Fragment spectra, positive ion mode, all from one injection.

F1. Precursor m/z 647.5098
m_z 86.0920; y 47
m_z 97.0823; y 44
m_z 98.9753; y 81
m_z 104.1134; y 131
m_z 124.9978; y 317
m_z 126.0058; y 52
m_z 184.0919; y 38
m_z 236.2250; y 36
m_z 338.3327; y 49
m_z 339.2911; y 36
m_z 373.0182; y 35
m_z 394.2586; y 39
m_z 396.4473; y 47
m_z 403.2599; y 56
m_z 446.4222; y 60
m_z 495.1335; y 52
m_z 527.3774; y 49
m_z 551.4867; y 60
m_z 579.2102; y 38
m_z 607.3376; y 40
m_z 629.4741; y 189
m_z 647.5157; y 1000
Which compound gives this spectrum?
Tentative composition C35H72N2O6P+. It comes off at 21.2 min.
Assigned peaks: m/z 647.5157 C35H72N2O6P+ (precursor); m/z 551.4867 C30H68N2O4P+ (C5H4O2 lost); m/z 403.2599 C21H40O5P+

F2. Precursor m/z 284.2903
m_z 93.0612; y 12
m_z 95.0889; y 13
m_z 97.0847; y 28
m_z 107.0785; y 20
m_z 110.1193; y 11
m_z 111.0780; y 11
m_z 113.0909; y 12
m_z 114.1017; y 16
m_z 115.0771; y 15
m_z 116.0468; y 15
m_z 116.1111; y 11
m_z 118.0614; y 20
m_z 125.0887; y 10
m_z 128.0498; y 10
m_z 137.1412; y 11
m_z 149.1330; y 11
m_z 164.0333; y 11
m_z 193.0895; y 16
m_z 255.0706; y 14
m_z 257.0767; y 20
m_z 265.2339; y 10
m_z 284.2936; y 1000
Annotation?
Unknown. It comes off at 20.7 min.

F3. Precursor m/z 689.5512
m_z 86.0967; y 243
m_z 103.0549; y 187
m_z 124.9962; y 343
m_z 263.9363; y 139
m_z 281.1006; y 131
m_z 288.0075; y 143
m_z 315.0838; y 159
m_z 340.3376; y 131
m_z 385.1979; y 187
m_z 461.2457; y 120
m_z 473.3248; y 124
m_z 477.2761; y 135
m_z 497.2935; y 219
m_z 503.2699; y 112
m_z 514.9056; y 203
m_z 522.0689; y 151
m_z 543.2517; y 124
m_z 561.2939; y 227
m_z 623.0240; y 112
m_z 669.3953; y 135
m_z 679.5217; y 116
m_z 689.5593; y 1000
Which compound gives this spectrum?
Small ions: 86.0967 C5H12N+. It comes off at 19.8 min.

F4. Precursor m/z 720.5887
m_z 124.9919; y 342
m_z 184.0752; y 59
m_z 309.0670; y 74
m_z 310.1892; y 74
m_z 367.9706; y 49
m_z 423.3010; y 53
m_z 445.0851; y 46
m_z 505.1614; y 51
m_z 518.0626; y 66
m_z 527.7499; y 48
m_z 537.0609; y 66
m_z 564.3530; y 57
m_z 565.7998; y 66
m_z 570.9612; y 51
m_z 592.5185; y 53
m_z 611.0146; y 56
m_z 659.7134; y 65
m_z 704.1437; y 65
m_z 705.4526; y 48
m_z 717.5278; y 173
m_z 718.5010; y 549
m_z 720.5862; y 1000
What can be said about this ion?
Tentative composition C40H83NO7P+. It comes off at 18.8 min.

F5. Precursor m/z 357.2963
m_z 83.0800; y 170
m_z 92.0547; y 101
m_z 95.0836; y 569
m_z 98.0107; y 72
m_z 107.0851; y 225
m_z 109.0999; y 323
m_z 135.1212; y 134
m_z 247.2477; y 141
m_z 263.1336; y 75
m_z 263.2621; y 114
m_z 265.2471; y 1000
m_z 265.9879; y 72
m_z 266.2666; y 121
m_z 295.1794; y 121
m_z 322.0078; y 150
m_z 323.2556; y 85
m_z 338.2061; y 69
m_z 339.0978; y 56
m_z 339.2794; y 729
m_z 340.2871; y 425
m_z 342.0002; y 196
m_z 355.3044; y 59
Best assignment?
Tentative composition C21H41O4+. Some main peaks are unassigned, so the spectrum may be mixed. It comes off at 19.5 min.

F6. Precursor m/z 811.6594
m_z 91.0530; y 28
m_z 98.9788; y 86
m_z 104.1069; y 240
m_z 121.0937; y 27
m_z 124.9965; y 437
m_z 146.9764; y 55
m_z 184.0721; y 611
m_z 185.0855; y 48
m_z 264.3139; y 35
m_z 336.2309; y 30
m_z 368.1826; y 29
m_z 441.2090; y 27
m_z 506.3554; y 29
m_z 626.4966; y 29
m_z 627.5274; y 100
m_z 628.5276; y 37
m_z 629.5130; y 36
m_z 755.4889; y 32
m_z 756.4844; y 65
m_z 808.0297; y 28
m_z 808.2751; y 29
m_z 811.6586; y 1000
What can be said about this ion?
Tentatively the lipid SM 42:3;O2 (C47H91N2O6P, [M+H]+). It comes off at 20.6 min.
Assigned peaks: m/z 811.6586 C47H92N2O6P+ (precursor); m/z 506.3554 C26H53NO6P+; m/z 184.0721 C5H15NO4P+; m/z 124.9965 C4HN2O3+; m/z 104.1069 C5H14NO+; m/z 91.0530 C7H7+

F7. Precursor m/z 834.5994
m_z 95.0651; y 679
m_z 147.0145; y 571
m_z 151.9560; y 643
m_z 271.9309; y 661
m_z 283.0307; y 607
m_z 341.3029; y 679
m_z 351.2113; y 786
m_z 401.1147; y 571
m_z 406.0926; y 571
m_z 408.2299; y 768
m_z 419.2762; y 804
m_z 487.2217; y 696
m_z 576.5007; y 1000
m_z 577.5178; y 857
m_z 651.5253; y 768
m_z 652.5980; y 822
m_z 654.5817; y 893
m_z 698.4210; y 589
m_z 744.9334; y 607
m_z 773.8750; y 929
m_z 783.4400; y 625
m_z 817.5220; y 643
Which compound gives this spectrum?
Tentative composition C48H85NO8P+. This scan alone may not settle the call. It comes off at 20.9 min.

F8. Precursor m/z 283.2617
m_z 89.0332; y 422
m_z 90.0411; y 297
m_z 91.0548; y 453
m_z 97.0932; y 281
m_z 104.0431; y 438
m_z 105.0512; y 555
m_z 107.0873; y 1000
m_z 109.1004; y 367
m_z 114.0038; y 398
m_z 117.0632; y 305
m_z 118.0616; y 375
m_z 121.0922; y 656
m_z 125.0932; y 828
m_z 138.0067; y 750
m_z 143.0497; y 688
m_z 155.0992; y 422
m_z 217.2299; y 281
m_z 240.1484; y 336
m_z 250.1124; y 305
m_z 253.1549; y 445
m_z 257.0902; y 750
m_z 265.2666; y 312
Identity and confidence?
Tentative composition C18H35O2+. Some main peaks are unassigned, so the spectrum may be mixed. It comes off at 20.7 min.

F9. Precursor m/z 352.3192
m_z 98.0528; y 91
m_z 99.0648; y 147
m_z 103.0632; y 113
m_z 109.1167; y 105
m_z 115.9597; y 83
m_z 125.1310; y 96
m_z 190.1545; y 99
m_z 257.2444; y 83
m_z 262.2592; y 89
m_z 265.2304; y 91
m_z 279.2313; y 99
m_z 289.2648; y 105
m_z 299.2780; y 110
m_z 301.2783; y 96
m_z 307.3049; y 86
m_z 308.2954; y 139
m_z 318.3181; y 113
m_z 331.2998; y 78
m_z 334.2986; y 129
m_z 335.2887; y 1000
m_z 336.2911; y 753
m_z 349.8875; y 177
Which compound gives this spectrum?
Small ions: 125.1310 C9H17+, 99.0648 C3H7N4+. It comes off at 18.4 min.

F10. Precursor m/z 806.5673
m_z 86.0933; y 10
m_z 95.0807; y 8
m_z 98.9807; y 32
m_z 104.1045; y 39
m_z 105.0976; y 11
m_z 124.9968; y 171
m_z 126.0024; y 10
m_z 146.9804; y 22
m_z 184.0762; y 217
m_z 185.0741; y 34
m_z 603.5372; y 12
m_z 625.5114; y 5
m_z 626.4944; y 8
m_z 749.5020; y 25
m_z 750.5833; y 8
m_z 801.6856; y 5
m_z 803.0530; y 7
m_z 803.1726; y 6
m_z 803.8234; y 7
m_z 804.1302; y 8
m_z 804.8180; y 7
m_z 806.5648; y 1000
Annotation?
Composition C46H81NO8P+; not identified further. This scan alone may not settle the call. It comes off at 20.4 min.

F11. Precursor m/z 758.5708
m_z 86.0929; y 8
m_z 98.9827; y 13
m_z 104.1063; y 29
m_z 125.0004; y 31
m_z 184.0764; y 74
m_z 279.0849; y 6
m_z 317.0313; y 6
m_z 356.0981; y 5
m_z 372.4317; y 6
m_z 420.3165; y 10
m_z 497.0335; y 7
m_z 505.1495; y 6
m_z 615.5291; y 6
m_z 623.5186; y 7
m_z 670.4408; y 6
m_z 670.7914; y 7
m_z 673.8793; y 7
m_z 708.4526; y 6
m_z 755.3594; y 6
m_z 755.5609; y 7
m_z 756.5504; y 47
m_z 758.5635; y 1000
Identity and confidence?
Likely the lipid PC 34:2 (C42H80NO8P, [M+H]+). It comes off at 21.0 min.
Assigned peaks: m/z 758.5635 C42H81NO8P+ (precursor); m/z 184.0764 C12H10NO+; m/z 125.0004 C2H6O4P+; m/z 104.1063 C5H14NO+; m/z 98.9827 H4O4P+

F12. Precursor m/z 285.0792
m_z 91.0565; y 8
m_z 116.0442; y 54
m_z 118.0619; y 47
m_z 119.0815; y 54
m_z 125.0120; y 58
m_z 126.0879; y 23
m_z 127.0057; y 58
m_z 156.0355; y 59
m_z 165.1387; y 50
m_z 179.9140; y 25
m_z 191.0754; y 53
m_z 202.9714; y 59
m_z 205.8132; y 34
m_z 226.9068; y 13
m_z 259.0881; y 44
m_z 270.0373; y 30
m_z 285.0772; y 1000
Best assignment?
Neutral losses: C5H7NO3 to 156.0355. It comes off at 18.5 min.

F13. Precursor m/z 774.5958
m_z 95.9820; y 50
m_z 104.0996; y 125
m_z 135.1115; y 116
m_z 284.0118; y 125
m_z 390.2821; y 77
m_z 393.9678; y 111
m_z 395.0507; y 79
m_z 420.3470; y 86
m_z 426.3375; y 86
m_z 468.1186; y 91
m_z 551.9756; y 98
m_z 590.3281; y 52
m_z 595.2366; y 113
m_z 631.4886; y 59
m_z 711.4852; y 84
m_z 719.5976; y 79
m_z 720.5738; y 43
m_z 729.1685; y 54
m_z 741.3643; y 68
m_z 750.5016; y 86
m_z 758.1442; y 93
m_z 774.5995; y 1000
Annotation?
Tentative composition C43H85NO8P+. It comes off at 18.4 min.

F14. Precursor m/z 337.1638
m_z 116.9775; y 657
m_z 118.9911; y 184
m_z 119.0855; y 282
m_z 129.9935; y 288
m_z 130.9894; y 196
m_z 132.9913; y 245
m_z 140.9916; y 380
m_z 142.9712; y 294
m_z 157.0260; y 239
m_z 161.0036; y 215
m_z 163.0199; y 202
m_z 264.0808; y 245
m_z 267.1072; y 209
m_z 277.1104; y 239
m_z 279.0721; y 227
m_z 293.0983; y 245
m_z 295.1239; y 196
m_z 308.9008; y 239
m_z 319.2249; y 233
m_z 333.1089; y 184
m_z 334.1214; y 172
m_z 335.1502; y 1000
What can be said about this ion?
Small ions: 119.0855 C9H11+. It comes off at 19.3 min.

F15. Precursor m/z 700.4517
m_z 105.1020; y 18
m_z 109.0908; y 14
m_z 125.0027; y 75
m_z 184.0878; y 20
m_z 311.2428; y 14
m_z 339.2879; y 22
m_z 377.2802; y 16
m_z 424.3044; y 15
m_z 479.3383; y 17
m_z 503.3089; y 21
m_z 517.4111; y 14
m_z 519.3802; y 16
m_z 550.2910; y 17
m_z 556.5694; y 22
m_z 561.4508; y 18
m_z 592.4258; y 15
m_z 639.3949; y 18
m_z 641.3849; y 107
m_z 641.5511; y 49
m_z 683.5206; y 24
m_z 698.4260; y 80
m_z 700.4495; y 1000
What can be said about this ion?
Small ions: 105.1020 C4H13N2O+. Ranked ion formulas (unconfirmed): C41H56F2N7O+, score 0.11. It comes off at 20.4 min.

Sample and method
Sample origin: Homo sapiens
MS platform: micrOTOF-Q II
Run details: method: reverse phase C18, ESI positive, micrOTOF-Q II; extract: acetonitrile-methanol (1:1); material: blood; clinical group: COVID-19 (SARS-CoV-2), hospitalized
Study: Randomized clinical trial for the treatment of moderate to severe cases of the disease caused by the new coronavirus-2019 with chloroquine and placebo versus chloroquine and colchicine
